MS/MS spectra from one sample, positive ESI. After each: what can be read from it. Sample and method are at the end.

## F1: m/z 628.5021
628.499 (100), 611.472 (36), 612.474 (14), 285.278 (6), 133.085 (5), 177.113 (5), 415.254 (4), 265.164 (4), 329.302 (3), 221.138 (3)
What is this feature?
[M+NH4]+ of C32H66O10; a weak lead is CCCCCCCCCCCCCCOCCOCCOCCOCCOCCOCCOCCOCCOCCO or something close to it. Class: Organooxygen compounds. Observed at 436 s.
Peak formulas, by exact mass: 133.085: C6H13O3+ | 177.113: C8H17O4+ | 221.138: C10H21O5+ | 265.164: C12H25O6+ | 285.278: C18H37O2+ | 329.302: C20H41O3+ | 415.254: C18H39O10+ | 611.472: C32H67O10+ loss of NH3 | 628.499: C32H70NO10+ precursor
Chance of each structure for C32H66O10 [M+NH4]+: CCCCCCCCCCCCCCOCCOCCOCCOCCOCCOCCOCCOCCOCCO, p=51% | not listed, p=49%

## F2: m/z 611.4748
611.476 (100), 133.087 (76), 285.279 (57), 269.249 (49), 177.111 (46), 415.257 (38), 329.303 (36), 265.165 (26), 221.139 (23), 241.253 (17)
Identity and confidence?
Ion formula probably C32H67O10+. Observed at 437 s.
Peak formulas, by exact mass: 133.087: C6H13O3+ | 177.111: C8H17O4+ | 221.139: C10H21O5+ | 241.253: C16H33O+ | 265.165: C12H25O6+ | 269.249: C17H33O2+ | 285.279: C18H37O2+ | 329.303: C20H41O3+ | 611.476: C32H67O10+ precursor
Chance of each structure for C32H66O10 [M+H]+: CCCCCCCCCCCCCCOCCOCCOCCOCCOCCOCCOCCOCCOCCO, p=38% | CC(C)(C)OCCCCCCCCCCCCOCCOCCOCCOCCOCCOCCOCCOCCO, p=7% | CCCCCCCCCCCCOCCCCOCCOCCOCCOCCOCCOCCOCCOCCO, p=3% | CCCCCCCCCCCCOCCC(C)OCCOCCOCCOCCOCCOCCOCCOCCO, p=3% | not listed, p=49%

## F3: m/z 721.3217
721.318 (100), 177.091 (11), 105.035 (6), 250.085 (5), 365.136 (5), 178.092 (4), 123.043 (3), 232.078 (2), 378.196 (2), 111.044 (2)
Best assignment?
Ion C38H50NaO12+, likely [M+Na]+ of C38H50O12; structure open. A better scan would help confirm this. Observed at 439 s.
Peak formulas, by exact mass: 105.035: C7H5O+ | 111.044: C6H7O2+ | 123.043: C7H7O2+ | 177.091: C11H13O2+ | 721.318: C38H50NaO12+ precursor

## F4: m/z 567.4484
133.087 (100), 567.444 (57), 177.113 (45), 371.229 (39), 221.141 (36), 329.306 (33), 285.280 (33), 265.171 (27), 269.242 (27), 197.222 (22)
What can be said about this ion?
Ion C30H63O9+, likely [M+H]+ of C30H62O9; structure open. Observed at 439 s.
Peak formulas, by exact mass: 133.087: C6H13O3+ | 177.113: C8H17O4+ | 285.280: C18H37O2+ | 329.306: C20H41O3+ | 371.229: C16H35O9+ | 567.444: C30H63O9+ precursor
Chance of each structure for C30H62O9 [M+H]+: CCCCCCCCCCCCCCOCCOCCOCCOCCOCCOCCOCCOCCO, p=45% | CC(C)(C)OCCCCCCCCCCCCOCCOCCOCCOCCOCCOCCOCCO, p=3% | not listed, p=52%

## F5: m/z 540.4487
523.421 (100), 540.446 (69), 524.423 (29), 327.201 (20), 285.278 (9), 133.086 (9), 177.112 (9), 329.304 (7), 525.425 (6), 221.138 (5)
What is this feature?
[M+NH4]+ of C28H58O8; a weak lead is CCCCCCCCCCCCCCOCCOCCOCCOCCOCCOCCOCCO or something close to it. Class: Organooxygen compounds. Observed at 439 s.
Peak formulas, by exact mass: 285.278: C18H37O2+ | 327.201: C14H31O8+ | 523.421: C28H59O8+ loss of NH3 | 540.446: C28H62NO8+ precursor
Chance of each structure for C28H58O8 [M+NH4]+: CCCCCCCCCCCCCCOCCOCCOCCOCCOCCOCCOCCO, p=65% | not listed, p=35%

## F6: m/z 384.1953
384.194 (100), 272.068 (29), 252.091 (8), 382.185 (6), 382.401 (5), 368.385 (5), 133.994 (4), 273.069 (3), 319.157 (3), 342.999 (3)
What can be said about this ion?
Ion formula probably C24H27NNaO2+. Another ion of the same compound would help confirm this. Observed at 440 s.

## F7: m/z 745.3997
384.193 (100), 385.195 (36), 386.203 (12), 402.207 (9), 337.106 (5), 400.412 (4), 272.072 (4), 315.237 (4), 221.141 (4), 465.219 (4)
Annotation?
Ion formula probably C48H54N2NaO4+. A better scan would help confirm this. Observed at 440 s.
Peak formulas, by exact mass: 272.072: C18H10NO2+ | 386.203: C24H29NNaO2+

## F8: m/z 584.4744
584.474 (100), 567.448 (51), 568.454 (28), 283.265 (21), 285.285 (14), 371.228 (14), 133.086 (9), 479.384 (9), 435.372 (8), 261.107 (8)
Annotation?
The ion is C30H66NO9+. A better scan would help confirm this. Observed at 440 s.

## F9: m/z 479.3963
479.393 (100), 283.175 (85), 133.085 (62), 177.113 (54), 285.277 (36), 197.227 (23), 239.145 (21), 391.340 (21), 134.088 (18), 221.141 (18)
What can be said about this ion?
Ion formula probably C26H55O7+. Observed at 441 s.
Peak formulas, by exact mass: 197.227: C14H29+ | 239.145: C10H23O6+ | 283.175: C12H27O7+ | 285.277: C18H37O2+ | 391.340: C22H47O5+ loss of C4H8O2 | 479.393: C26H55O7+ precursor
Chance of each structure for C26H54O7 [M+H]+: 3,6,9,12,15,18-Hexaoxadotriacontan-1-ol, CCCCCCCCCCCCCCOCCOCCOCCOCCOCCOCCO, p=38% | CC(C)(C)OCCCCCCCCCCCCOCCOCCOCCOCCOCCO, p=5% | CCCCCCCCCCCCCCC(O)COCCOCCOCCOCCOCCO, p=4% | not listed, p=53%

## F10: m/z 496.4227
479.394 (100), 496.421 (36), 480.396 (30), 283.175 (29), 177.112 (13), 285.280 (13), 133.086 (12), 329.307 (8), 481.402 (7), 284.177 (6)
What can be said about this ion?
[M+NH4]+ of C26H54O7; a weak lead is 3,6,9,12,15,18-Hexaoxadotriacontan-1-ol, CCCCCCCCCCCCCCOCCOCCOCCOCCOCCOCCO or something close to it. Observed at 442 s.
Peak formulas, by exact mass: 283.175: C12H27O7+ | 479.394: C26H55O7+ loss of NH3 | 496.421: C26H58NO7+ precursor
Chance of each structure for C26H54O7 [M+NH4]+: 3,6,9,12,15,18-Hexaoxadotriacontan-1-ol, CCCCCCCCCCCCCCOCCOCCOCCOCCOCCOCCO, p=65% | not listed, p=35%

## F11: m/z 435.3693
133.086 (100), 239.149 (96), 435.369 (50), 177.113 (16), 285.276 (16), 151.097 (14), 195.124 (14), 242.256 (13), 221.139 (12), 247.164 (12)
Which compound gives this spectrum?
Ion C24H51O6+, likely [M+H]+ of C24H50O6; structure open. Observed at 442 s.
Peak formulas, by exact mass: 151.097: C6H15O4+ | 239.149: C10H23O6+ | 285.276: C18H37O2+ | 435.369: C24H51O6+ precursor
Chance of each structure for C24H50O6 [M+H]+: CCCCCCCCCCCCCCOCCOCCOCCOCCOCCO, p=45% | CCCCCCCCOCCOCCOCCOCCOCCOCCCCCC, p=8% | not listed, p=47%

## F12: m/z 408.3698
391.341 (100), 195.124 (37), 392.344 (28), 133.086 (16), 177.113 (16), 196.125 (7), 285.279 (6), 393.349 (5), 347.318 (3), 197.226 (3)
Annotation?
[M+NH4]+ of C22H46O5; a weak lead is 2-[2-[2-(2-tetradecoxyethoxy)ethoxy]ethoxy]ethanol, CCCCCCCCCCCCCCOCCOCCOCCOCCO or something close to it. Class: Organooxygen compounds. Observed at 442 s.
Peak formulas, by exact mass: 195.124: C8H19O5+ | 391.341: C22H47O5+ loss of NH3
Chance of each structure for C22H46O5 [M+NH4]+: 2-[2-[2-(2-tetradecoxyethoxy)ethoxy]ethoxy]ethanol, CCCCCCCCCCCCCCOCCOCCOCCOCCO, p=61% | not listed, p=39%

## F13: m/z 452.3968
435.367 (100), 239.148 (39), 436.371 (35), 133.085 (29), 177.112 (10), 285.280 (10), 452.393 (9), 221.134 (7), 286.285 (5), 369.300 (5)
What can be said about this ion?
[M+NH4]+ of C24H50O6; a weak lead is CCCCCCCCCCCCCCOCCOCCOCCOCCOCCO or something close to it. Class: Organooxygen compounds. Observed at 443 s.
Peak formulas, by exact mass: 239.148: C10H23O6+ | 435.367: C24H51O6+ loss of NH3 | 452.393: C24H54NO6+ precursor
Chance of each structure for C24H50O6 [M+NH4]+: CCCCCCCCCCCCCCOCCOCCOCCOCCOCCO, p=55% | not listed, p=45%

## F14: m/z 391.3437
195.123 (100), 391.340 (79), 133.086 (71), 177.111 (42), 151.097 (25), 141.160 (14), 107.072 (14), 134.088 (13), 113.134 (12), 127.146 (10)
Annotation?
[M+H]+ of C22H46O5; a weak lead is 2-[2-[2-(2-tetradecoxyethoxy)ethoxy]ethoxy]ethanol, CCCCCCCCCCCCCCOCCOCCOCCOCCO or something close to it. Observed at 443 s.
Peak formulas, by exact mass: 127.146: C9H19+ | 151.097: C6H15O4+ | 195.123: C8H19O5+ | 391.340: C22H47O5+ precursor
Chance of each structure for C22H46O5 [M+H]+: 2-[2-[2-(2-tetradecoxyethoxy)ethoxy]ethoxy]ethanol, CCCCCCCCCCCCCCOCCOCCOCCOCCO, p=52% | not listed, p=48%

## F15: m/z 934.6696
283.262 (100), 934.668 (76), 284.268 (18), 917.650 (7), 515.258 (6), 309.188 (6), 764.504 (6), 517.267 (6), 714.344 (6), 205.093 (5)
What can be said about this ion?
Ion formula probably C50H97NO12P+. A better scan would help confirm this. Observed at 447 s.
Peak formulas, by exact mass: 283.262: C18H35O2+ | 309.188: C14H29O7+ | 515.258: C22H44O11P+ | 764.504: C39H75NO11P+ | 917.650: C50H94O12P+ loss of NH3 | 934.668: C50H97NO12P+ precursor
Chance of each structure for C50H93O12P [M+NH4]+: CCCCCCCC=CCCCCCCCCCCC=CCCCCC(=O)OC(COC(=O)CCCCC=CCCCCCCCCC)COP(=O)(O)OC(CO)C(O)C(O)CO, p=9% | CCCCCCCC=CCCCCCCCCCCC=CCCCCC(=O)OCC(COP(=O)(O)OC(CO)C(O)C(O)CO)OC(=O)CCCCC=CCCCCCCCCC, p=4% | not listed, p=87%

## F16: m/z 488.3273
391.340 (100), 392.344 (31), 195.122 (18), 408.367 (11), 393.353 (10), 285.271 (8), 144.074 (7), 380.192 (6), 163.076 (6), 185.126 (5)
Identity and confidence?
[M+NH4]+ of C22H46O8S; a weak lead is CCCCCCCCCCCCCCOCCOCCOCCOCCOS(=O)(=O)O or something close to it. Class: Organic sulfuric acids and derivatives. Observed at 447 s.
Peak formulas, by exact mass: 195.122: C8H19O5+ | 391.340: C22H47O5+ loss of H3NO3S
Chance of each structure for C22H46O8S [M+NH4]+: CCCCCCCCCCCCCCOCCOCCOCCOCCOS(=O)(=O)O, p=56% | not listed, p=44%

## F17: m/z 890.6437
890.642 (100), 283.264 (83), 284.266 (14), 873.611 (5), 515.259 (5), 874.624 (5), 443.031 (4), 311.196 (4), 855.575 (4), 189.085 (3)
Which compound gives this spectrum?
Ion formula probably C48H93NO11P+. Observed at 447 s.
Peak formulas, by exact mass: 283.264: C18H35O2+ | 515.259: C22H44O11P+ | 873.611: C48H90O11P+ loss of NH3 | 890.642: C48H93NO11P+ precursor
Chance of each structure for C48H89O11P [M+NH4]+: CCCCC=CCCCCCCCC(=O)OCC(COP(=O)(O)OCC(CO)OC(=O)CCCCCCCCCCC)OC(=O)CCCCCCCC=CCCCCCC, p=7% | CCCCCC=CCC=CCCCCCCCC(=O)OCC(COP(=O)(O)OCC(CO)OC(=O)CCCCCCCCCCC)OC(=O)CCCCCCCCCCC, p=7% | CCCCC=CCCCCCCCC(=O)OC(CO)COP(=O)(O)OCC(COC(=O)CCCCCCCCCCC)OC(=O)CCCCCCCC=CCCCCCC, p=6% | CCCCC=CCCCCCCCC(=O)OC(COC(=O)CCCCCCCC=CCCCCCC)COP(=O)(O)OCC(CO)OC(=O)CCCCCCCCCCC, p=4% | not listed, p=76%

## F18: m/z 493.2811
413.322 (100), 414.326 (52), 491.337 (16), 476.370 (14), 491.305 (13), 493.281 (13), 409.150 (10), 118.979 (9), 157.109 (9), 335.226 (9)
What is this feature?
Ion formula probably C22H46NaO8S+. A better scan would help confirm this. Observed at 449 s.

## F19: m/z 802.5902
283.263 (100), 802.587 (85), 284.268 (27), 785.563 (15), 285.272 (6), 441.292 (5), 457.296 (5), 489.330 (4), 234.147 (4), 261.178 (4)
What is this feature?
Ion formula probably C40H84NO14+. Another ion of the same compound would help confirm this. Observed at 450 s.
Peak formulas, by exact mass: 234.147: C14H20NO2+ | 283.263: C18H35O2+ | 457.296: C21H45O10+ | 785.563: C40H81O14+ loss of NH3 | 802.587: C40H84NO14+ precursor

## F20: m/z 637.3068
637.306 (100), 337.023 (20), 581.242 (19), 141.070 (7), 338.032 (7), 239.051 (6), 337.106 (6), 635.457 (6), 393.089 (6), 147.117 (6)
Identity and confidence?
Ion formula probably C23H46N6NaO13+. A better scan would help confirm this. Observed at 452 s.
Peak formulas, by exact mass: 141.070: C11H9+ | 147.117: C11H15+ | 581.242: C19H38N6NaO13+ loss of C4H8

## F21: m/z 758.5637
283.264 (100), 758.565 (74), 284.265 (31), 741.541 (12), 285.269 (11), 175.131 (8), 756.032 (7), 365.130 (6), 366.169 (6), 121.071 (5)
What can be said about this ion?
[M+NH4]+ of C38H76O13; a weak lead is CCCCCCCCCCCCCCCC(=O)OCCOCCOCCOCCOCCOCCOCCOCCOCCOCCOCCO or something close to it. A better scan would help confirm this. Observed at 452 s.
Peak formulas, by exact mass: 175.131: C9H19O3+ | 283.264: C18H35O2+ | 758.565: C38H80NO13+ precursor
Chance of each structure for C38H76O13 [M+NH4]+: CCCCCCCCCCCCCCCC(=O)OCCOCCOCCOCCOCCOCCOCCOCCOCCOCCOCCO, p=62% | not listed, p=38%

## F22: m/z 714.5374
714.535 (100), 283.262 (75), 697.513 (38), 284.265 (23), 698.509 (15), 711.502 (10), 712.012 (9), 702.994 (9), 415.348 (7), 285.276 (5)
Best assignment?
The ion is C36H76NO12+. Class: Fatty Acyls. A better scan would help confirm this. Observed at 453 s.
Peak formulas, by exact mass: 283.262: C18H35O2+ | 285.276: C18H37O2+ | 697.513: C36H73O12+ loss of NH3 | 698.509: C35H72NO12+ loss of CH4 | 714.535: C36H76NO12+ precursor

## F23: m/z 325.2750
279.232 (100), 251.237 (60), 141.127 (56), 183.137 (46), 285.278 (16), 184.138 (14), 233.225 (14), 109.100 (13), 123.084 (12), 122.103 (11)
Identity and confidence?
Ion C20H37O3+, likely [M+H]+ of C20H36O3; structure open. Observed at 453 s.
Peak formulas, by exact mass: 109.100: C8H13+ | 141.127: C9H17O+ | 183.137: C11H19O2+ | 233.225: C17H29+ loss of C3H8O3 | 251.237: C17H31O+ loss of C3H6O2 | 279.232: C18H31O2+ loss of C2H6O

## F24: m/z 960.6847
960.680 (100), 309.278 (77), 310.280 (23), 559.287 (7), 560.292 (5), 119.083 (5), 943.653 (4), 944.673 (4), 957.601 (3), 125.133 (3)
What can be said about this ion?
Ion formula probably C52H99NO12P+. Another ion of the same compound would help confirm this. Observed at 453 s.
Peak formulas, by exact mass: 119.083: C9H11+ | 125.133: C9H17+ | 309.278: C20H37O2+ | 559.287: C24H48O12P+ | 560.292: C27H47NO9P+ | 943.653: C52H96O12P+ loss of NH3 | 960.680: C52H99NO12P+ precursor

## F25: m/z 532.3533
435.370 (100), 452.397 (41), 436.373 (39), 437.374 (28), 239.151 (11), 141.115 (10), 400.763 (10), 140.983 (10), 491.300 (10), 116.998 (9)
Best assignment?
Ion formula probably C24H54NO9S+. A better scan would help confirm this. Observed at 454 s.
Peak formulas, by exact mass: 116.998: C4H5O2S+ | 140.983: C2H5O5S+ | 435.370: C24H51O6+ loss of H3NO3S
Chance of each structure for C24H50O9S [M+NH4]+: CCCCCCCCCCCCCCOCCOCCOCCOCCOCCOS(=O)(=O)O, p=33% | not listed, p=67%

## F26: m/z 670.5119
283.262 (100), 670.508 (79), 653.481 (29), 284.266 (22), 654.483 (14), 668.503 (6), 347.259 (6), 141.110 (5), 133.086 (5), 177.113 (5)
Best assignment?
[M+NH4]+ of C34H68O11; a weak lead is CCCCCCCCCCCCCCCC(=O)OCCOCCOCCOCCOCCOCCOCCOCCOCCO or something close to it. Class: Fatty Acyls. Observed at 454 s.
Peak formulas, by exact mass: 133.086: C6H13O3+ | 177.113: C8H17O4+ | 283.262: C18H35O2+ | 653.481: C34H69O11+ loss of NH3
Chance of each structure for C34H68O11 [M+NH4]+: CCCCCCCCCCCCCCCC(=O)OCCOCCOCCOCCOCCOCCOCCOCCOCCO, p=63% | not listed, p=37%

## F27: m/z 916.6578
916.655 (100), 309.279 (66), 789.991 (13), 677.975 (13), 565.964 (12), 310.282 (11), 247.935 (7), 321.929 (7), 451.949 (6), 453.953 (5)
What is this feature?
Ion formula probably C50H95NO11P+. Another ion of the same compound would help confirm this. Observed at 455 s.
Peak formulas, by exact mass: 309.279: C20H37O2+ | 916.655: C50H95NO11P+ precursor

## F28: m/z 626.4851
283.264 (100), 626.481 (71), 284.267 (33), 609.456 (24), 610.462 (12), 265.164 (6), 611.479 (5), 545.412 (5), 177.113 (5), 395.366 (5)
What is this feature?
[M+NH4]+ of C32H64O10; a weak lead is CCCCCCCCCCCCCCCC(=O)OCCOCCOCCOCCOCCOCCOCCOCCO or something close to it. Observed at 455 s.
Peak formulas, by exact mass: 177.113: C8H17O4+ | 265.164: C12H25O6+ | 283.264: C18H35O2+ | 609.456: C32H65O10+ loss of NH3 | 626.481: C32H68NO10+ precursor
Chance of each structure for C32H64O10 [M+NH4]+: CCCCCCCCCCCCCCCC(=O)OCCOCCOCCOCCOCCOCCOCCOCCO, p=69% | not listed, p=31%

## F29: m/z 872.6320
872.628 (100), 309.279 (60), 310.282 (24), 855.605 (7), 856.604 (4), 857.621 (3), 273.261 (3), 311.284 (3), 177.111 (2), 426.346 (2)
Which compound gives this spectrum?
Ion formula probably C44H90NO15+. Observed at 456 s.
Peak formulas, by exact mass: 309.279: C20H37O2+ | 855.605: C44H87O15+ loss of NH3 | 872.628: C44H90NO15+ precursor
Chance of each structure for C44H86O15 [M+NH4]+: CCCCCCCCC=CCCCCCCCC(=O)OCCOCCOCCOCCOCCOCCOCCOCCOCCOCCOCCOCCOCCO (in silico), p=22% | not listed, p=78%

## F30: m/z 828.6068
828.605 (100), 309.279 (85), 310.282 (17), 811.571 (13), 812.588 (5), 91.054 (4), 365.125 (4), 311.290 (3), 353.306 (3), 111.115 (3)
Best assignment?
[M+NH4]+ of C42H82O14; a weak lead is CCCCCCCCC=CCCCCCCCC(=O)OCCOCCOCCOCCOCCOCCOCCOCCOCCOCCOCCOCCO or something close to it. A better scan would help confirm this. Observed at 457 s.
Peak formulas, by exact mass: 91.054: C7H7+ | 309.279: C20H37O2+ | 311.290: C20H39O2+ | 811.571: C42H83O14+ loss of NH3 | 828.605: C42H86NO14+ precursor
Chance of each structure for C42H82O14 [M+NH4]+: CCCCCCCCC=CCCCCCCCC(=O)OCCOCCOCCOCCOCCOCCOCCOCCOCCOCCOCCOCCO, p=52% | CCCCCCCCC=CCCCCCCCC(=O)C(O)COCCOCCOCCOCCOCCOCCOCCOCCOCCOCCOCCO, p=4% | not listed, p=44%

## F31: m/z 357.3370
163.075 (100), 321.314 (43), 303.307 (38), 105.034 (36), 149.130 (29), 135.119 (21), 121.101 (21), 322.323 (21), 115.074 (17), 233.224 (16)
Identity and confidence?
Ion formula probably C22H45O3+. Observed at 457 s.

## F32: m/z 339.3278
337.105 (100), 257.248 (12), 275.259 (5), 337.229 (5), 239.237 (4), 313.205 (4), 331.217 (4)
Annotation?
Ion formula probably C22H43O2+. A better scan would help confirm this. Some main peaks are unassigned, so the spectrum may be mixed. Observed at 458 s.

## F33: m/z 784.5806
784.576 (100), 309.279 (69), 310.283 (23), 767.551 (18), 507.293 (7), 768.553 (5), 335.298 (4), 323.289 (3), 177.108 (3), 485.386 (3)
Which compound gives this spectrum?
Ion C40H82NO13+, likely [M+NH4]+ of C40H78O13; structure open. Observed at 459 s.
Peak formulas, by exact mass: 309.279: C20H37O2+ | 767.551: C40H79O13+ loss of NH3 | 784.576: C40H82NO13+ precursor
Chance of each structure for C40H78O13 [M+NH4]+: CCCCCCCCC=CCCCCCCCC(=O)OCCOCCOCCOCCOCCOCCOCCOCCOCCOCCOCCO (in silico), p=20% | not listed, p=80%

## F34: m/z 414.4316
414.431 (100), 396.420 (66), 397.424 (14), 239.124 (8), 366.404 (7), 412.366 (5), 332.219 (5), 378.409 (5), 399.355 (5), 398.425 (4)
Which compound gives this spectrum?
Ion formula probably C26H56NO2+. Observed at 459 s.
Peak formulas, by exact mass: 366.404: C25H52N+ loss of CH4O2 | 378.409: C26H52N+ loss of 2 H2O | 396.420: C26H54NO+ loss of H2O | 414.431: C26H56NO2+ precursor

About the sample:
Source: Homo sapiens
MS platform: maXis
Study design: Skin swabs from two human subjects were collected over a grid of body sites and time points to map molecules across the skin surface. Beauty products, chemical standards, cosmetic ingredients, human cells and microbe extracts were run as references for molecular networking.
Sample metadata: material: skin swab
Title: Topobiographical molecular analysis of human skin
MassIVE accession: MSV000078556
